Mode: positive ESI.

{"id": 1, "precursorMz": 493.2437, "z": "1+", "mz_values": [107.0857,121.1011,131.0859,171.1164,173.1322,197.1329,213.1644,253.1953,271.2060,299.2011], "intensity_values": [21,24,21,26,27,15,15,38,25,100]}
Tentative composition C26H37O9+. Confidence 0.70. It comes off at 5.8 min.
Peak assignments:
- 107.0857 = C8H11+
- 121.1011 = C9H13+
- 131.0859 = C10H11+
- 171.1164 = C13H15+
- 173.1322 = C13H17+
- 197.1329 = C15H17+
- 213.1644 = C16H21+
- 253.1953 = C19H25+
- 271.2060 = C19H27O+
- 299.2011 = C20H27O2+

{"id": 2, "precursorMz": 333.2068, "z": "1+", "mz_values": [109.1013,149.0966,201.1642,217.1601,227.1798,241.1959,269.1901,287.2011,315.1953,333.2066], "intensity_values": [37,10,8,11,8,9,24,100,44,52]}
Likely formula C20H28O4 ([M+H]+, ion C20H29O4+). A better scan would help confirm this. Confidence 0.72. It comes off at 6.5 min.
Peak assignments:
- 109.1013 = C8H13+
- 149.0966 = C10H13O+
- 201.1642 = C15H21+
- 227.1798 = C17H23+
- 241.1959 = C18H25+ (C2H4O4 lost)
- 269.1901 = C19H25O+ (CH2O2 + H2O lost)
- 287.2011 = C19H27O2+ (CH2O2 lost)
- 315.1953 = C20H27O3+ (H2O lost)
- 333.2066 = C20H29O4+ precursor
Possible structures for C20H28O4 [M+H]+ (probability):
- Gibberellin A12, C=C1CC23CC1CCC2C1(C)CCCC(C)(C(=O)O)C1C3C(=O)O 7%
- CC12CCC3C4(C)CCCC5(C)C(=O)OC(C54)C(O)C3(CC1=O)C2 5%
- CC(C)C1(O)C=C2C(=O)C3OC(=O)C4(C)CCCC(C)(C2CC1)C34 4%
- not listed 84%

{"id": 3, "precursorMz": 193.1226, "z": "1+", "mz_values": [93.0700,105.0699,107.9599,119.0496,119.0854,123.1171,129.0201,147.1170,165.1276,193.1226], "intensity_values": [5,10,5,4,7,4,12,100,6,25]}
Tentative composition C12H17O2+. The call may need more than this one scan. Confidence 0.64. It comes off at 7.8 min.
Peak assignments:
- 93.0700 = C7H9+
- 105.0699 = C8H9+ (C4H8O2 lost)
- 119.0496 = C8H7O+ (C4H10O lost)
- 119.0854 = C9H11+ (C3H6O2 lost)
- 123.1171 = C9H15+ (C3H2O2 lost)
- 147.1170 = C11H15+ (CH2O2 lost)
- 165.1276 = C11H17O+ (CO lost)
- 193.1226 = C12H17O2+ precursor

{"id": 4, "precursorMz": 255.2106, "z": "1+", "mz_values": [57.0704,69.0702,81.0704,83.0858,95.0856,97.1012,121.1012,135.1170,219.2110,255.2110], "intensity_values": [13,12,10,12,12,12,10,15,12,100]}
Tentative composition C19H27+. Confidence 0.69. It comes off at 9.1 min.
Peak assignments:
- 57.0704 = C4H9+
- 69.0702 = C5H9+
- 81.0704 = C6H9+
- 83.0858 = C6H11+
- 95.0856 = C7H11+
- 97.1012 = C7H13+
- 121.1012 = C9H13+
- 135.1170 = C10H15+
- 255.2110 = C19H27+ precursor

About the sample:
Organism: Mus musculus
Acquired on: Q Exactive
Preparation in this study: Microflow LC on a Q Exactive.
Study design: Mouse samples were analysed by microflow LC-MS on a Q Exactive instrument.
Method: microflow LC, Q Exactive
Title: 07192021 samples QE data
Keywords: mouse
